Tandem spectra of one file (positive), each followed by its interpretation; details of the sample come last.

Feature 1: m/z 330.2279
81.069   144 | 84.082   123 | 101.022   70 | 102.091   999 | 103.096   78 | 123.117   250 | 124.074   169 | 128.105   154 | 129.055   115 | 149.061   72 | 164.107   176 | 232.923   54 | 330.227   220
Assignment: Ion C17H32NO5+, likely [M+H]+ of C17H31NO5; structure open. This scan alone may not settle the call. (p = 0.80). Retention 180 s.
Assigned peaks: 81.069 C6H9+; 84.082 C5H10N+; 101.022 C4H5O3+; 102.091 C5H12NO+; 123.117 C9H15+; 124.074 C7H10NO+; 128.105 C7H14NO+; 129.055 C6H9O3+; 164.107 C10H14NO+; 330.227 C17H32NO5+ (precursor)
Candidates for C17H31NO5 [M+H]+, with the chance of each: COCCN1C(C)(C)CC(OC(=O)CCCC(=O)O)CC1(C)C (in silico) 0.07; COCCN1C(C)(C)CC(OC(=O)CCC(=O)OC)CC1(C)C (in silico) 0.05; something else 0.88

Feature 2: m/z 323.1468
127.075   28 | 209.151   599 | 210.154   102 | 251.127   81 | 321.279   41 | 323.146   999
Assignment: Ion formula probably C15H24NaO6+. This scan alone may not settle the call. (p = 0.85). Retention 325 s.
Assigned peaks: 127.075 C7H11O2+; 323.146 C15H24NaO6+ (precursor)

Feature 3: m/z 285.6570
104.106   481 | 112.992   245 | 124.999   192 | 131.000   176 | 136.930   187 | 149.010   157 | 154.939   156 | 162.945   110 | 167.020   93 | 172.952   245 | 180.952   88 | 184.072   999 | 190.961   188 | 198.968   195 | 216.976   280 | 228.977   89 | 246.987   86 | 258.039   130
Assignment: Likely inorganic or metal-containing ion. This scan alone may not settle the call. (p = 0.75). Retention 388 s.

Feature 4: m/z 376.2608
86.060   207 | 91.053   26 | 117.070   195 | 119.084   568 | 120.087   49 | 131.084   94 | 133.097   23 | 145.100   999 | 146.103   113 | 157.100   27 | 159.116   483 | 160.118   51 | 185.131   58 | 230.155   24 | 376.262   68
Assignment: Ion formula probably C26H34NO+. (p = 0.58). Retention 451 s.
Assigned peaks: 86.060 C4H8NO+; 117.070 C9H9+; 119.084 C9H11+; 131.084 C10H11+; 145.100 C11H13+; 159.116 C12H15+; 185.131 C14H17+; 376.262 C26H34NO+ (precursor)

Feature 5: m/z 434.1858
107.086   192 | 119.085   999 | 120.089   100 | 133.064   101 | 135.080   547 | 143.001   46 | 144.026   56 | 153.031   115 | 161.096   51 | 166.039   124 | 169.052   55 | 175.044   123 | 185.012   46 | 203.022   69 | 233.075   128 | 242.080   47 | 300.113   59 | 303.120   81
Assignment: Low-mass fragments fit 107.086 C8H11+. No confident formula. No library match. Retention 344 s.

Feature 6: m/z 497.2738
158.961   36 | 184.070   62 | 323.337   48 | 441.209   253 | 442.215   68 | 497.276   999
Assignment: Ion formula probably C24H41N4O5S+. This scan alone may not settle the call. Retention 473 s.

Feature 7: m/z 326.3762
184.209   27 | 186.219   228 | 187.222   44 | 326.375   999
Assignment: The ion is C22H48N+. This scan alone may not settle the call. Retention 443 s.

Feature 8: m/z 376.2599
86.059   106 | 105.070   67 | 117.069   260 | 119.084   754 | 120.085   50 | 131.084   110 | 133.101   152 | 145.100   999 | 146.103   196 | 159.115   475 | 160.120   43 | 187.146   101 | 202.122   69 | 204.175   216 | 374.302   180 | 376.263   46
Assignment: Ion C26H34NO+, likely [M+H]+ of C26H33NO; structure open. (p = 0.85). Retention 459 s.
Assigned peaks: 86.059 C4H8NO+; 105.070 C8H9+; 117.069 C9H9+; 119.084 C9H11+; 131.084 C10H11+; 133.101 C10H13+; 145.100 C11H13+; 159.115 C12H15+; 187.146 C14H19+; 202.122 C13H16NO+; 204.175 C14H22N+; 376.263 C26H34NO+ (precursor)

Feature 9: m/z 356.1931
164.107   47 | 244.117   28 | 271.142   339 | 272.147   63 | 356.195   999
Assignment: Ion C18H27N3NaO3+, likely [M+Na]+ of C18H27N3O3; structure open. Another ion of the same compound would help confirm this. (p = 0.85). Retention 177 s.
Assigned peaks: 164.107 C10H14NO+; 356.195 C18H27N3NaO3+ (precursor)

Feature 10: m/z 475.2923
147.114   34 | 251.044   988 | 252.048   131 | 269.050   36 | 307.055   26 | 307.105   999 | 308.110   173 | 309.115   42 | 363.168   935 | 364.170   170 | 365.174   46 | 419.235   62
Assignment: [M+H]+ of C28H43O4P; best candidate, uncertain: bis(2,4-ditert-butylphenyl) hydrogen phosphate, CC(C)(C)c1ccc(OP(=O)(O)Oc2ccc(C(C)(C)C)cc2C(C)(C)C)c(C(C)(C)C)c1. Likely class: Organic phosphoric acids and derivatives. (p = 0.57). Retention 471 s.
Assigned peaks: 251.044 C12H12O4P+; 307.105 C16H20O4P+; 363.168 C20H28O4P+; 419.235 C24H36O4P+
Candidates for C28H43O4P [M+H]+, with the chance of each: bis(2,4-ditert-butylphenyl) hydrogen phosphate, CC(C)(C)c1ccc(OP(=O)(O)Oc2ccc(C(C)(C)C)cc2C(C)(C)C)c(C(C)(C)C)c1 0.57; something else 0.43

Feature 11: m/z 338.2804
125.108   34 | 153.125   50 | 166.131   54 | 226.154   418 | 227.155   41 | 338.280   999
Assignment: Ion formula probably C19H36N3O2+. (p = 0.64). Retention 299 s.
Assigned peaks: 125.108 C7H13N2+; 226.154 C11H20N3O2+; 338.280 C19H36N3O2+ (precursor)

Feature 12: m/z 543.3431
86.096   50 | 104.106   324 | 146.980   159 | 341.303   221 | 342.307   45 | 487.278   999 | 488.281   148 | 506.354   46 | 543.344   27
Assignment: Likely the lipid LPS 18:0 (C24H48NO9P, [M+NH4]+). Another ion of the same compound would help confirm this. (p = 0.76). Retention 426 s.
Assigned peaks: 86.096 C5H12N+; 104.106 C5H14NO+; 341.303 C21H41O3+; 487.278 C20H44N2O9P+; 543.344 C24H52N2O9P+ (precursor)

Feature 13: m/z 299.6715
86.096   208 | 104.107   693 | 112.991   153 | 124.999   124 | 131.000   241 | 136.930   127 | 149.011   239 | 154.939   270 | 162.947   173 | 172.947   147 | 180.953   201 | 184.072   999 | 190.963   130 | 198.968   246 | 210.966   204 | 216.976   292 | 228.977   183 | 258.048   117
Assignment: Low-mass fragments fit 86.096 C5H12N+. No confident formula. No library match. Retention 426 s.

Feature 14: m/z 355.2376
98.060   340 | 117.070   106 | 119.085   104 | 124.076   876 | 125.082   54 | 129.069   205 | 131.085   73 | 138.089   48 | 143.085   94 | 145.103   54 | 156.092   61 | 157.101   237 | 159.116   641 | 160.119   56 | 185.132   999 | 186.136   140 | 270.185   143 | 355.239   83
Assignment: Ion formula probably C22H31N2O2+. (p = 0.77). Retention 309 s.
Assigned peaks: 98.060 C5H8NO+; 117.070 C9H9+; 119.085 C9H11+; 124.076 C7H10NO+; 129.069 C10H9+; 131.085 C10H11+; 143.085 C11H11+; 157.101 C12H13+; 159.116 C12H15+; 185.132 C14H17+; 270.185 C18H24NO+; 355.239 C22H31N2O2+ (precursor)

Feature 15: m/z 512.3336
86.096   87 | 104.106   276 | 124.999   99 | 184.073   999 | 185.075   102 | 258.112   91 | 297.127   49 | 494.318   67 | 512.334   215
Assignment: Tentatively the lipid LPC 16:0;O (C24H50NO8P, [M+H]+). (p = 0.97). Retention 360 s.
Assigned peaks: 86.096 C5H12N+; 104.106 C5H14NO+; 124.999 C2H6O4P+; 184.073 C5H15NO4P+; 494.318 C24H49NO7P+; 512.334 C24H51NO8P+ (precursor)

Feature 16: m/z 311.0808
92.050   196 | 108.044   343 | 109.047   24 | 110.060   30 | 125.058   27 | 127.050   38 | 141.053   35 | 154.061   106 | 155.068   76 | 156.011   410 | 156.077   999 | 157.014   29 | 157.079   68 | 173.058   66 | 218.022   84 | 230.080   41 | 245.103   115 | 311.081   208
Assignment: [M+H]+ of C12H14N4O4S, probably Sulfadimethoxine, COc1cc(NS(=O)(=O)c2ccc(N)cc2)nc(OC)n1. Likely class: Benzene and substituted derivatives. (p = 0.79). Retention 230 s.
Assigned peaks: 92.050 C6H6N+ (piece *c1ccc(N)cc1); 108.044 C6H6NO+; 154.061 C6H8N3O2+ (piece *Nc1cc(OC)nc(OC)n1); 156.011 C6H6NO2S+ (piece *S(=O)(=O)c1ccc(N)cc1); 156.077 C6H10N3O2+ (piece *Nc1cc(OC)nc(OC)n1); 218.022 C6H8N3O4S+ (piece *S(=O)(=O)Nc1cc(OC)nc(OC)n1); 245.103 C12H13N4O2+; 311.081 C12H15N4O4S+ (precursor)
Candidates for C12H14N4O4S [M+H]+, with the chance of each: Sulfadimethoxine, COc1cc(NS(=O)(=O)c2ccc(N)cc2)nc(OC)n1 0.79; sulphamoprine, COc1cc(OC)nc(NS(=O)(=O)c2ccc(N)cc2)n1 0.09; Sulfadoxine, COc1ncnc(NS(=O)(=O)c2ccc(N)cc2)c1OC 0.05; something else 0.07

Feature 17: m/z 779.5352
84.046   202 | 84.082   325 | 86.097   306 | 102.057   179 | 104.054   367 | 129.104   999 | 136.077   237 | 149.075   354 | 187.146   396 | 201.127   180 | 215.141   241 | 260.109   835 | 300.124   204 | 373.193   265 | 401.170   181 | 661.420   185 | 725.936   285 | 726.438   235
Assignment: Low-mass fragments fit 86.097 C5H12N+, 84.082 C5H10N+, 84.046 C4H6NO+. Often a marker: 86.097 (leucine or isoleucine immonium), 84.082 (lysine or pipecolate immonium), 84.046 (glutamate or glutamine fragment); isomers are possible. No confident formula. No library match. Retention 236 s.

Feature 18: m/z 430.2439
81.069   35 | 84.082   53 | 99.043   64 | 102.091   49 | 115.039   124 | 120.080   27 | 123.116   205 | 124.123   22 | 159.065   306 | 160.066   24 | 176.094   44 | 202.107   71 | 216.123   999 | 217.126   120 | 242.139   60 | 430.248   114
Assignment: [M+H]+ of C21H35NO8, probably COC(=O)CCC(=O)OCCN1C(C)(C)CC(OC(=O)CCC(=O)OC)CC1(C)C. Likely class: Carboxylic acids and derivatives. (p = 0.78). Retention 206 s.
Assigned peaks: 99.043 C5H7O2+; 102.091 C5H12NO+; 115.039 C5H7O3+ (piece *C(=O)CCC(=O)OC); 123.116 C9H15+; 159.065 C7H11O4+ (piece *CCOC(=O)CCC(=O)OC); 202.107 C9H16NO4+; 216.123 C10H18NO4+; 242.139 C12H20NO4+
Candidates for C21H35NO8 [M+H]+, with the chance of each: COC(=O)CCC(=O)OCCN1C(C)(C)CC(OC(=O)CCC(=O)OC)CC1(C)C 0.78; something else 0.22

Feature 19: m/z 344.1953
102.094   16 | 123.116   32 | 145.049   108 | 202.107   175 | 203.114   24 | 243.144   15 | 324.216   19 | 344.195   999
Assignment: Ion formula probably C17H27N3NaO3+. Another ion of the same compound would help confirm this. (p = 0.71). Retention 170 s.
Assigned peaks: 203.114 C10H16N2NaO+; 243.144 C13H20N2NaO+; 344.195 C17H27N3NaO3+ (precursor)

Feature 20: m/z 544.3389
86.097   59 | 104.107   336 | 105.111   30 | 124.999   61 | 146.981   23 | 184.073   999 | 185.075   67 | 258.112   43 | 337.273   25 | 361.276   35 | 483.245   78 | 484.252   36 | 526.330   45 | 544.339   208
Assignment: Likely the lipid LPC 20:4 (C28H50NO7P, [M+H]+). (p = 0.88). Retention 378 s.
Assigned peaks: 86.097 C5H12N+; 104.107 C5H14NO+; 124.999 C2H6O4P+; 184.073 C5H15NO4P+; 526.330 C28H49NO6P+; 544.339 C28H51NO7P+ (precursor)

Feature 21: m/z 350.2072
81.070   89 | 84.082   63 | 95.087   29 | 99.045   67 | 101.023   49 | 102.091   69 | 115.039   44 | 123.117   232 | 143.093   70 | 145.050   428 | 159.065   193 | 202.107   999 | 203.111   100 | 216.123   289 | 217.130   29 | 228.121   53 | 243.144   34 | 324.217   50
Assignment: Ion C18H28N3O4+, likely [M+H]+ of C18H27N3O4; structure open. This scan alone may not settle the call. (p = 0.73). Retention 191 s.
Assigned peaks: 81.070 C6H9+; 84.082 C5H10N+; 99.045 C5H7O2+; 101.023 C4H5O3+; 102.091 C5H12NO+; 115.039 C5H7O3+; 123.117 C9H15+; 145.050 C6H9O4+; 159.065 C7H11O4+; 202.107 C9H16NO4+; 216.123 C10H18NO4+; 228.121 C11H18NO4+
Candidates for C18H27N3O4 [M+H]+, with the chance of each: Leu-Ala-Phe, CC(C)CC(N)C(=O)NC(C)C(=O)NC(Cc1ccccc1)C(=O)O 0.06; Phe-Ala-Ile, CCC(C)C(NC(=O)C(C)NC(=O)C(N)Cc1ccccc1)C(=O)O 0.06; Phe-Ile-Ala, CCC(C)C(NC(=O)C(N)Cc1ccccc1)C(=O)NC(C)C(=O)O 0.04; Ala-Phe-Leu, CC(C)CC(NC(=O)C(Cc1ccccc1)NC(=O)C(C)N)C(=O)O 0.04; Phe-Leu-Ala, CC(C)CC(NC(=O)C(N)Cc1ccccc1)C(=O)NC(C)C(=O)O 0.04; something else 0.76

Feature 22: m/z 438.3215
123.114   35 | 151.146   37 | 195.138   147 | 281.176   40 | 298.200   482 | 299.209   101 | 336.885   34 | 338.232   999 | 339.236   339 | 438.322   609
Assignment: Candidate ion formulas, none certain: C25H44NO5+ (85% of fragment height). Assuming C25H44NO5+: assigned ions: 338.232 C19H32NO4+, 298.200 C16H28NO4+, 281.176 C16H25O4+, 195.138 C12H19O2+. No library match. Retention 275 s.

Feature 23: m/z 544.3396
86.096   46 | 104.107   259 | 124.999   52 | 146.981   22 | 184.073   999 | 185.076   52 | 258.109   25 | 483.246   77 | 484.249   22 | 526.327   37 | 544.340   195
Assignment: Likely the lipid LPC 20:4 (C28H50NO7P, [M+H]+). (p = 0.89). Retention 376 s.
Assigned peaks: 86.096 C5H12N+; 104.107 C5H14NO+; 124.999 C2H6O4P+; 184.073 C5H15NO4P+; 544.340 C28H51NO7P+ (precursor)

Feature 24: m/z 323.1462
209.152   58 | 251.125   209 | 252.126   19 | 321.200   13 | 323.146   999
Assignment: Ion C15H24NaO6+, likely [M+Na]+ of C15H24O6; structure open. (p = 0.78). Retention 329 s.
Candidates for C15H24O6 [M+Na]+, with the chance of each: 2-[2-(2-prop-2-enoyloxypropoxy)propoxy]propyl prop-2-enoate, C=CC(=O)OCC(C)OCC(C)OCC(C)OC(=O)C=C 0.14; C=CC(=O)OC(C)COCC(C)OCC(C)OC(=O)C=C 0.04; something else 0.82

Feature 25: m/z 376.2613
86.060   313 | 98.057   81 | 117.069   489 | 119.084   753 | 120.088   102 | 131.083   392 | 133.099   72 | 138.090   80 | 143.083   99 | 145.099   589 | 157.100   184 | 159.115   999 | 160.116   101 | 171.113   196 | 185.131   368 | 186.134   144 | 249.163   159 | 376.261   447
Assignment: Ion C26H34NO+, likely [M+H]+ of C26H33NO; structure open. (p = 0.87). Retention 446 s.
Assigned peaks: 86.060 C4H8NO+; 117.069 C9H9+; 119.084 C9H11+; 138.090 C8H12NO+; 145.099 C11H13+; 157.100 C12H13+; 159.115 C12H15+; 185.131 C14H17+; 249.163 C19H21+; 376.261 C26H34NO+ (precursor)

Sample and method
Sample origin: Mus musculus
Acquired on: impact
Preparation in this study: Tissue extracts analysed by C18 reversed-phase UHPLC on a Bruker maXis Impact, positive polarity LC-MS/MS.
Sample metadata: method: C18 RP-UHPLC positive maXis Impact; material: vagina
